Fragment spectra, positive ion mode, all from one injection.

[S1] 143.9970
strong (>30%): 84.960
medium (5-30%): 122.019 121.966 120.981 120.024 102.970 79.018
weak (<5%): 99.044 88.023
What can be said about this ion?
Reads as inorganic or metal-containing ion. Retention 124 s.

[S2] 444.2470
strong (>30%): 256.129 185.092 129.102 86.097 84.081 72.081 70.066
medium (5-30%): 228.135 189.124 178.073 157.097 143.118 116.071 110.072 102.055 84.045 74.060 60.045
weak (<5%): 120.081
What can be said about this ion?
Ion formula probably C19H34N5O7+. A better scan would help confirm this. Retention 124 s.
Peaks:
  256.129: C11H18N3O4+
  228.135: C10H18N3O3+
  189.124: C8H17N2O3+
  185.092: C8H13N2O3+
  178.073: C7H8N5O+
  157.097: C7H13N2O2+
  143.118: C7H15N2O+
  129.102: C6H13N2O+
  120.081: C8H10N+
  116.071: C5H10NO2+
  110.072: C5H8N3+
  102.055: C4H8NO2+
  86.097: C5H12N+
  84.081: C5H10N+
  84.045: C4H6NO+
  74.060: C3H8NO+
  72.081: C4H10N+
  70.066: C4H8N+
  60.045: C2H6NO+

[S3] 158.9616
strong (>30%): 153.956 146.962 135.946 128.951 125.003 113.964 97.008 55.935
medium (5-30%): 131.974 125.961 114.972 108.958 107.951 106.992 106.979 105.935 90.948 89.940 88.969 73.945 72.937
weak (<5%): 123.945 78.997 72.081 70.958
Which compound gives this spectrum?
Reads as inorganic or metal-containing ion. Retention 130 s.

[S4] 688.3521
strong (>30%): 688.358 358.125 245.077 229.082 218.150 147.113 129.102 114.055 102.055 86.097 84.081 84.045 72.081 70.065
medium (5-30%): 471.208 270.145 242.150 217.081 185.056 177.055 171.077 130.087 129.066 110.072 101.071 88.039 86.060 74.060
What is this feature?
Ion formula probably C29H50N7O12+. Retention 131 s.
Peaks:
  688.358: C29H50N7O12+ precursor
  471.208: C20H31N4O9+
  270.145: C12H20N3O4+
  245.077: C9H13N2O6+
  242.150: C11H20N3O3+
  229.082: C9H13N2O5+
  218.150: C9H20N3O3+
  217.081: C8H13N2O5+
  185.056: C7H9N2O4+
  177.055: C10H9O3+
  171.077: C7H11N2O3+
  147.113: C6H15N2O2+
  130.087: C6H12NO2+
  129.102: C6H13N2O+
  129.066: C5H9N2O2+
  114.055: C5H8NO2+
  110.072: C5H8N3+
  102.055: C4H8NO2+
  101.071: C4H9N2O+
  88.039: C3H6NO2+
  86.097: C5H12N+
  86.060: C4H8NO+
  84.081: C5H10N+
  84.045: C4H6NO+
  74.060: C3H8NO+
  72.081: C4H10N+
  70.065: C4H8N+

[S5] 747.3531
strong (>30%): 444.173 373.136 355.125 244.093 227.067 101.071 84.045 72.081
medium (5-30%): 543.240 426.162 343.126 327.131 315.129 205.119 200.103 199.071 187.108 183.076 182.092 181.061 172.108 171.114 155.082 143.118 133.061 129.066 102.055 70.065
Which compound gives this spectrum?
Likely formula C30H50N8O14 ([M+H]+, ion C30H51N8O14+). Retention 133 s.
Peaks:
  244.093: C9H14N3O5+
  227.067: C9H11N2O5+
  200.103: C8H14N3O3+
  199.071: C8H11N2O4+
  187.108: C8H15N2O3+
  183.076: C8H11N2O3+
  182.092: C8H12N3O2+
  181.061: C8H9N2O3+
  172.108: C7H14N3O2+
  171.114: C8H15N2O2+
  155.082: C7H11N2O2+
  143.118: C7H15N2O+
  133.061: C4H9N2O3+
  129.066: C5H9N2O2+
  102.055: C4H8NO2+
  101.071: C4H9N2O+
  84.045: C4H6NO+
  72.081: C4H10N+
  70.065: C4H8N+

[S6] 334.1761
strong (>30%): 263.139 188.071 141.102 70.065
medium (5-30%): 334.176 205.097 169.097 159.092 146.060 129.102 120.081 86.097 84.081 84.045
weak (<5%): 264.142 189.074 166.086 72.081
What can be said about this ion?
Likely Ala-Pro-Phe, CC(N)C(=O)N1CCCC1C(=O)NC(Cc1ccccc1)C(=O)O or a close isomer (C17H23N3O4, [M+H]+). Class: Polypeptides. Retention 134 s.
Possible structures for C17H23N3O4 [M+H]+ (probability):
  0.74 Ala-Pro-Phe, CC(N)C(=O)N1CCCC1C(=O)NC(Cc1ccccc1)C(=O)O
  0.26 other
Peaks:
  334.176: C17H24N3O4+ precursor
  263.139: C14H19N2O3+
  205.097: C11H13N2O2+
  188.071: C11H10NO2+
  169.097: C8H13N2O2+
  166.086: C9H12NO2+
  159.092: C10H11N2+
  146.060: C9H8NO+
  141.102: C7H13N2O+
  129.102: C6H13N2O+
  120.081: C8H10N+
  86.097: C5H12N+
  84.081: C5H10N+
  84.045: C4H6NO+
  72.081: C4H10N+
  70.065: C4H8N+

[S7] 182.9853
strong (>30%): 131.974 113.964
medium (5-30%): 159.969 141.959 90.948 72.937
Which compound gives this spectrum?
Reads as inorganic or metal-containing ion. Retention 135 s.

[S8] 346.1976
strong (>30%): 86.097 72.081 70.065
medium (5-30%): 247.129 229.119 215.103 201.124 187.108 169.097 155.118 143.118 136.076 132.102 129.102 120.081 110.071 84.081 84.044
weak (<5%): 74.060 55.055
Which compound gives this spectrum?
Ion formula probably C15H28N3O6+. Retention 138 s.
Peaks:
  247.129: C10H19N2O5+
  229.119: C10H17N2O4+
  215.103: C9H15N2O4+
  201.124: C9H17N2O3+
  187.108: C8H15N2O3+
  169.097: C8H13N2O2+
  155.118: C8H15N2O+
  143.118: C7H15N2O+
  136.076: C8H10NO+
  132.102: C6H14NO2+
  129.102: C6H13N2O+
  120.081: C8H10N+
  110.071: C5H8N3+
  86.097: C5H12N+
  84.081: C5H10N+
  84.044: C4H6NO+
  74.060: C3H8NO+
  72.081: C4H10N+
  70.065: C4H8N+
  55.055: C4H7+
